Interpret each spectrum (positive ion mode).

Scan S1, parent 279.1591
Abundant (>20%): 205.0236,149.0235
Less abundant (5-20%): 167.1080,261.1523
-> Likely formula C16H22O4 ([M+H]+, ion C16H23O4+). Some main peaks are unassigned, so the spectrum may be mixed. Retention 12.0 min.

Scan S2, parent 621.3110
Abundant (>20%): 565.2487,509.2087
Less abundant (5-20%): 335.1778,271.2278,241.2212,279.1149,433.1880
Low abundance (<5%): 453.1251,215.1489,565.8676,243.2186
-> Likely formula C33H50O7P2 ([M+H]+, ion C33H51O7P2+). A better scan would help confirm this. Retention 12.2 min.
Ranked candidates for C33H50O7P2 [M+H]+: CC(C)(C)c1ccc(OP2OCC3(CO2)COP(=O)(Oc2ccc(C(C)(C)C)cc2C(C)(C)C)OC3)c(C(C)(C)C)c1, p=0.29; CC(C)(C)c1ccc(OP2(=O)OCC3(CO2)COP(=O)(c2ccc(C(C)(C)C)cc2C(C)(C)C)OC3)c(C(C)(C)C)c1 (in silico), p=0.03; none of these, p=0.68
Peak assignments: 565.2487 C29H43O7P2+ loss of C4H8; 335.1778 C19H28O3P+; 279.1149 C15H20O3P+; 271.2278 C16H31O3+

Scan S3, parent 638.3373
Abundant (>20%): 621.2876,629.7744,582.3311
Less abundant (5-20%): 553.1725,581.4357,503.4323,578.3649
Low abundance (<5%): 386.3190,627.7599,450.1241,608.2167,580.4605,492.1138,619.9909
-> Ion formula C33H54NO7P2+; adduct and structure open. Another ion of the same compound would help confirm this. Some main peaks are unassigned, so the spectrum may be mixed. Retention 12.2 min.

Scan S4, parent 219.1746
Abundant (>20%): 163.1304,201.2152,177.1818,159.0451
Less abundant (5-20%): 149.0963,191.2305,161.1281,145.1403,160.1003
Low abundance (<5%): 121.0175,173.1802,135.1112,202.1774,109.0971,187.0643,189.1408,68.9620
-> Best ion formula, uncertain: C15H23O+. A better scan would help confirm this. Some main peaks are unassigned, so the spectrum may be mixed. Retention 12.6 min.

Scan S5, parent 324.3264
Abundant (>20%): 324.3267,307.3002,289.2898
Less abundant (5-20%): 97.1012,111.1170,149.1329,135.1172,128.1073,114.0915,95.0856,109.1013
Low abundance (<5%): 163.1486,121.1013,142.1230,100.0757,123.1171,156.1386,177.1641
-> Likely formula C21H41NO ([M+H]+, ion C21H42NO+). Likely class: Fatty Acyls. Retention 12.6 min.
Peak assignments: 324.3267 C21H42NO+ precursor; 307.3002 C21H39O+ loss of NH3; 289.2898 C21H37+ loss of H2O + NH3; 177.1641 C13H21+ loss of C8H21NO; 163.1486 C12H19+ loss of C9H23NO; 156.1386 C9H18NO+ loss of C12H24; 149.1329 C11H17+ loss of C10H25NO; 142.1230 C8H16NO+ loss of C13H26; 135.1172 C10H15+ loss of C11H27NO; 128.1073 C7H14NO+ loss of C14H28; 123.1171 C9H15+; 121.1013 C9H13+; 114.0915 C6H12NO+; 111.1170 C8H15+; 109.1013 C8H13+; 100.0757 C5H10NO+; 97.1012 C7H13+; 95.0856 C7H11+

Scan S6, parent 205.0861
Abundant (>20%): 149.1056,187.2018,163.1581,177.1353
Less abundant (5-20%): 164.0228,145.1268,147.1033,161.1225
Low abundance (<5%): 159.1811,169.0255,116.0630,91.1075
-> Best ion formula, uncertain: C12H13O3+. A better scan would help confirm this. Some main peaks are unassigned, so the spectrum may be mixed. Retention 12.7 min.

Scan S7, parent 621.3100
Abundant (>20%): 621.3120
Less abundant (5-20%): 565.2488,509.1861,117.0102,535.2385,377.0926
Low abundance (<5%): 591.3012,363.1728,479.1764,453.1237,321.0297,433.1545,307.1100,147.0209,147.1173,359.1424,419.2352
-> Likely formula C33H50O7P2 ([M+H]+, ion C33H51O7P2+). A better scan would help confirm this. Retention 12.9 min.
Ranked candidates for C33H50O7P2 [M+H]+: CC(C)(C)c1ccc(OP2OCC3(CO2)COP(=O)(Oc2ccc(C(C)(C)C)cc2C(C)(C)C)OC3)c(C(C)(C)C)c1, p=0.29; CC(C)(C)c1ccc(OP2(=O)OCC3(CO2)COP(=O)(c2ccc(C(C)(C)C)cc2C(C)(C)C)OC3)c(C(C)(C)C)c1 (in silico), p=0.03; none of these, p=0.68
Peak assignments: 621.3120 C33H51O7P2+ precursor; 591.3012 C32H49O6P2+ loss of CH2O; 565.2488 C29H43O7P2+ loss of C4H8; 535.2385 C28H41O6P2+ loss of C5H10O; 509.1861 C25H35O7P2+ loss of C8H16; 479.1764 C24H33O6P2+ loss of C9H18O; 453.1237 C21H27O7P2+ loss of C12H24; 433.1545 C19H31O7P2+ loss of C14H20; 377.0926 C15H23O7P2+; 363.1728 C20H28O4P+; 321.0297 C11H15O7P2+; 307.1100 C16H20O4P+; 147.0209 C5H8O3P+

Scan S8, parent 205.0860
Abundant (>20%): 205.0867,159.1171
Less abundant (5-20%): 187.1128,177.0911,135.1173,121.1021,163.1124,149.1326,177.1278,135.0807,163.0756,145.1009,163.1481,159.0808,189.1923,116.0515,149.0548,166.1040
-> Best ion formula, uncertain: C12H13O3+. A better scan would help confirm this. Retention 13.0 min.

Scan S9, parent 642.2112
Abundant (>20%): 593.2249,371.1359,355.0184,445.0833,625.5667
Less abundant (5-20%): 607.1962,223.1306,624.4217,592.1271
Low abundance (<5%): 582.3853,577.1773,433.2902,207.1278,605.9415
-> Reads as siloxane background ion. A better scan would help confirm this. Retention 13.1 min.

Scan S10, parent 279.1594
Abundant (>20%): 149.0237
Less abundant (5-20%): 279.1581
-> Tentatively Dibutyl phthalate, CCCCOC(=O)c1ccccc1C(=O)OCCCC or a related isomer (C16H22O4, [M+H]+). Likely class: Benzene and substituted derivatives. Retention 13.3 min.
Ranked candidates for C16H22O4 [M+H]+: Dibutyl phthalate, CCCCOC(=O)c1ccccc1C(=O)OCCCC, p=0.52; Diisobutyl phthalate, CC(C)COC(=O)c1ccccc1C(=O)OCC(C)C, p=0.06; Octyl hydrogen phthalate, CCCCCCCCOC(=O)c1ccccc1C(=O)O, p=0.04; none of these, p=0.38
Peak assignments: 279.1581 C16H23O4+ precursor; 149.0237 C8H5O3+ loss of C8H18O

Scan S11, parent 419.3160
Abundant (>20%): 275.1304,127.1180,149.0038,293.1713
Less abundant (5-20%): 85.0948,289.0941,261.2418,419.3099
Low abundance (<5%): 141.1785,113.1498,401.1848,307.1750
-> Ion formula C26H43O4+; adduct and structure open. A better scan would help confirm this. Some main peaks are unassigned, so the spectrum may be mixed. Retention 13.5 min.

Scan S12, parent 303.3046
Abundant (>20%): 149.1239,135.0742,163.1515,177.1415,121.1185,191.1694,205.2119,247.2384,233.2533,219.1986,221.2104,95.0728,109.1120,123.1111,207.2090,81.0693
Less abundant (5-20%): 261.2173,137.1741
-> Ion formula C22H39+; adduct and structure open. A better scan would help confirm this. Some main peaks are unassigned, so the spectrum may be mixed. Retention 13.8 min.

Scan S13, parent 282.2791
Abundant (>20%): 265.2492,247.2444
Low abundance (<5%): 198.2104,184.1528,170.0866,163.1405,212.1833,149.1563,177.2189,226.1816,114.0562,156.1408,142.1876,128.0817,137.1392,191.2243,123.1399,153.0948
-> Ion formula C18H36NO+; adduct and structure open. A better scan would help confirm this. Retention 13.8 min.

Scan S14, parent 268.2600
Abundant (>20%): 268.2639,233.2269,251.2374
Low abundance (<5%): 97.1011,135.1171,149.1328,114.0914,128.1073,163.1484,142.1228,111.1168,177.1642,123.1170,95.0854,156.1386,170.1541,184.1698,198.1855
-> No formula scored well. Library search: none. Retention 13.8 min.

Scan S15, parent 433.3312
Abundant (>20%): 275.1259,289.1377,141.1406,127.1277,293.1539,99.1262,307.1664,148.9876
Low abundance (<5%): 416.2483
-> Best ion formula, uncertain: C27H45O4+. A better scan would help confirm this. Some main peaks are unassigned, so the spectrum may be mixed. Retention 13.9 min.

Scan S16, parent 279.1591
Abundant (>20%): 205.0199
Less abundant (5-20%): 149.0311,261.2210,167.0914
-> Best ion formula, uncertain: C16H23O4+. Some main peaks are unassigned, so the spectrum may be mixed. Retention 13.9 min.

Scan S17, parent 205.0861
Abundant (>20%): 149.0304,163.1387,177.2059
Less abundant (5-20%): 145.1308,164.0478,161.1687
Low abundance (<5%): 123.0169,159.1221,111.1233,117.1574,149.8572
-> Ion formula C12H13O3+; adduct and structure open. A better scan would help confirm this. Some main peaks are unassigned, so the spectrum may be mixed. Retention 14.2 min.

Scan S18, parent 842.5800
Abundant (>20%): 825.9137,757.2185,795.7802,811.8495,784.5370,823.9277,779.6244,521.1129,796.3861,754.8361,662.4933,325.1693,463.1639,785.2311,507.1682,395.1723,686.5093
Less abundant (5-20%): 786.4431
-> Best ion formula, uncertain: C50H76N5O6+. Another ion of the same compound would help confirm this. Retention 14.2 min.

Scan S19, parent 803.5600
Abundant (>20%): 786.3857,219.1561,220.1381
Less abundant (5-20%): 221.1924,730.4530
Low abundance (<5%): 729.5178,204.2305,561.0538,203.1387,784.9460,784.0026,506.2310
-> Best ion formula, uncertain: C48H73N4O6+. The selected precursor is its M+2 isotope peak. Retention 14.2 min.

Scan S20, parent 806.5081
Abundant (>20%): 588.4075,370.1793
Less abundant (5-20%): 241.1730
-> Likely formula C48H69N3O6 ([M+Na]+, ion C48H69N3NaO6+). Likely class: Benzene and substituted derivatives. A better scan would help confirm this. Retention 14.3 min.
Ranked candidates for C48H69N3O6 [M+Na]+: Irganox 3114, CC(C)(C)c1cc(Cn2c(=O)n(Cc3cc(C(C)(C)C)c(O)c(C(C)(C)C)c3)c(=O)n(Cc3cc(C(C)(C)C)c(O)c(C(C)(C)C)c3)c2=O)cc(C(C)(C)C)c1O, p=0.30; none of these, p=0.70
Peak assignments: 588.4075 C38H54NO4+; 370.1793 C23H25NNaO2+

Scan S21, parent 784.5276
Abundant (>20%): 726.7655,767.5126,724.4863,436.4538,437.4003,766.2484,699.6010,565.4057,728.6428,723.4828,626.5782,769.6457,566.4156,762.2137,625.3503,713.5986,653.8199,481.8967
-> Best ion formula, uncertain: C48H70N3O6+. Another ion of the same compound would help confirm this. Retention 14.3 min.

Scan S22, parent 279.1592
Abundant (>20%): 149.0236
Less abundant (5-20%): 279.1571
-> Likely formula C16H22O4 ([M+H]+, ion C16H23O4+). Likely class: Benzene and substituted derivatives. Retention 14.5 min.
Ranked candidates for C16H22O4 [M+H]+: Dibutyl phthalate, CCCCOC(=O)c1ccccc1C(=O)OCCCC, p=0.30; Octyl hydrogen phthalate, CCCCCCCCOC(=O)c1ccccc1C(=O)O, p=0.07; Diisobutyl phthalate, CC(C)COC(=O)c1ccccc1C(=O)OCC(C)C, p=0.07; none of these, p=0.56
Peak assignments: 279.1571 C16H23O4+ precursor; 149.0236 C8H5O3+ loss of C8H18O

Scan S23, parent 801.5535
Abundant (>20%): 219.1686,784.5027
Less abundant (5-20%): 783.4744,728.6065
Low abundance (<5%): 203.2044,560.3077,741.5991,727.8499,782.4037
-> Best ion formula, uncertain: C48H73N4O6+. Retention 14.5 min.

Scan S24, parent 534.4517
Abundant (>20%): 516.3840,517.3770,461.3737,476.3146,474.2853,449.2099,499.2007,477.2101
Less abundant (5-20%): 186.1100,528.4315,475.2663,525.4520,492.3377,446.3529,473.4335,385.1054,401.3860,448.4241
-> Best ion formula, uncertain: C33H60NO4+. A better scan would help confirm this. Some main peaks are unassigned, so the spectrum may be mixed. Retention 14.6 min.

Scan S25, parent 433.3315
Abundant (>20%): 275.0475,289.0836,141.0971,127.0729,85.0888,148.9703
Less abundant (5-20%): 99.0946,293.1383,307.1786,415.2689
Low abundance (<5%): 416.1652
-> Best ion formula, uncertain: C27H45O4+. A better scan would help confirm this. Some main peaks are unassigned, so the spectrum may be mixed. Retention 14.8 min.

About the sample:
MS platform: LTQ Velos ETD
Preparation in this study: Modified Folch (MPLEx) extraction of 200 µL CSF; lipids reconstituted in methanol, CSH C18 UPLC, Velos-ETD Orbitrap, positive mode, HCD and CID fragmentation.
Method: lipidomics LC-MS/MS positive mode
Run type: pooled QC
Data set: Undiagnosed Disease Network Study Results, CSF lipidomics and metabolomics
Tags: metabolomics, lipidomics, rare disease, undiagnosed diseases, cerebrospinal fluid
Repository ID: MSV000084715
